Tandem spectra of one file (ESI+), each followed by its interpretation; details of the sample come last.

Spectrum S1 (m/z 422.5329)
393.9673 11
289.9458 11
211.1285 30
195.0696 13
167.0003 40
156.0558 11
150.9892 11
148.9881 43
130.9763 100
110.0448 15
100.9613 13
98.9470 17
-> Reads as inorganic or metal-containing ion. (p = 0.80). Eluted at 1.2 min.

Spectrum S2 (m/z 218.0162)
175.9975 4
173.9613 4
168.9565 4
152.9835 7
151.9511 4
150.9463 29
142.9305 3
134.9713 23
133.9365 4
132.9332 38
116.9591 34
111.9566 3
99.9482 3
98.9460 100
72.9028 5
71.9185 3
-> Reads as inorganic or metal-containing ion. (p = 0.80). Eluted at 2.1 min.

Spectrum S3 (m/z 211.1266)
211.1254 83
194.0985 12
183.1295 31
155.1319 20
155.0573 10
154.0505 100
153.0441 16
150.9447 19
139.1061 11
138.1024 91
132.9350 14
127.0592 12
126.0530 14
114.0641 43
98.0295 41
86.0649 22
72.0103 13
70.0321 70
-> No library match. No formula scored well. Mass differences fit NH3 to 194.0985. Eluted at 0.8 min.

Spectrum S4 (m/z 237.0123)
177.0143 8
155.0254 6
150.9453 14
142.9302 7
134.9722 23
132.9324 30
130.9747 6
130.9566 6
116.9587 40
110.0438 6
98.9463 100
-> Reads as inorganic or metal-containing ion. (p = 0.80). Eluted at 0.3 min.

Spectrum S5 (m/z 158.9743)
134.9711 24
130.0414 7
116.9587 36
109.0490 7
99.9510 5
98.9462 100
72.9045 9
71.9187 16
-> Reads as inorganic or metal-containing ion. (p = 0.80). Eluted at 1.4 min.

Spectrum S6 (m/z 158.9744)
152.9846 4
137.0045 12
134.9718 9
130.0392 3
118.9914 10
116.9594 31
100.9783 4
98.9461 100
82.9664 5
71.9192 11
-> Reads as inorganic or metal-containing ion. (p = 0.80). Eluted at 0.2 min.

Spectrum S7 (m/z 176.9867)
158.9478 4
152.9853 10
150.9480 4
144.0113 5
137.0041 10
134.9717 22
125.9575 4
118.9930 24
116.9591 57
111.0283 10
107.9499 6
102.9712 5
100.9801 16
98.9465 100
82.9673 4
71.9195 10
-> Reads as inorganic or metal-containing ion. (p = 0.80). Eluted at 0.2 min.

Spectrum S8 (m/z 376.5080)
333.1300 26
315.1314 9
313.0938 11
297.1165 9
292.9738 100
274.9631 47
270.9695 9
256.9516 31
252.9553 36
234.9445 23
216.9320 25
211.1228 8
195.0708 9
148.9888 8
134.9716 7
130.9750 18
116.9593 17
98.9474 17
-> Reads as inorganic or metal-containing ion. (p = 0.80). Eluted at 0.2 min.

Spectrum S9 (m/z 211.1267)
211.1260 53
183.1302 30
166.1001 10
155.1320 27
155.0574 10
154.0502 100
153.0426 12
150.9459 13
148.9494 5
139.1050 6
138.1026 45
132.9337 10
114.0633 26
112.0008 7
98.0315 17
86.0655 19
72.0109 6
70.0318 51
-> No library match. No formula scored well. Mass differences fit CO to 183.1302. Eluted at 0.1 min.

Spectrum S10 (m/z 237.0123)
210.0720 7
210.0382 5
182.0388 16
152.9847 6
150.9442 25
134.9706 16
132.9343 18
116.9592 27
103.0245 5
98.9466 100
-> Reads as inorganic or metal-containing ion. (p = 0.80). Eluted at 1.5 min.

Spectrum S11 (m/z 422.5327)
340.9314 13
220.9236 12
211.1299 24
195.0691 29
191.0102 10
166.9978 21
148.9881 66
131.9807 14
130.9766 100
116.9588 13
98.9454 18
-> Reads as inorganic or metal-containing ion. (p = 0.80). Eluted at 1.8 min.

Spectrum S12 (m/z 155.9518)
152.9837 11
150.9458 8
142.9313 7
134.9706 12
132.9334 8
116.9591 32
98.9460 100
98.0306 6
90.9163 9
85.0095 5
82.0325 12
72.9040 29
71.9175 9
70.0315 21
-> Reads as inorganic or metal-containing ion. (p = 0.80). Eluted at 0.3 min.

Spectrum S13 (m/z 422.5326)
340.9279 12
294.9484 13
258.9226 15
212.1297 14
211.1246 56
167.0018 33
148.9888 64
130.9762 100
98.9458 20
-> Reads as inorganic or metal-containing ion. (p = 0.80). Eluted at 0.6 min.

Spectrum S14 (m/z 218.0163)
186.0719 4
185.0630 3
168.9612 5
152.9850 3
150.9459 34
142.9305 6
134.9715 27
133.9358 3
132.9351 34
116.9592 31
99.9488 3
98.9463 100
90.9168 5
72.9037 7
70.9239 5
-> Reads as inorganic or metal-containing ion. (p = 0.80). Eluted at 1.2 min.

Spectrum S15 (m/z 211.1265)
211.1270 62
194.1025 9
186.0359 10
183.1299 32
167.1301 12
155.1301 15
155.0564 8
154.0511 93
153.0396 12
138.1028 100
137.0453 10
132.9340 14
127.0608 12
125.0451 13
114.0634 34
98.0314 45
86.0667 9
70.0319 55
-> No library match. No formula scored well. Mass differences fit CO to 183.1299. Eluted at 1.3 min.

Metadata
Instrument: impact HD
Preparation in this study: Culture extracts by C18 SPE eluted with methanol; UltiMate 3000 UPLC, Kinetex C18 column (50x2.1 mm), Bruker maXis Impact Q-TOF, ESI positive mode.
Run type: pooled QC
Project: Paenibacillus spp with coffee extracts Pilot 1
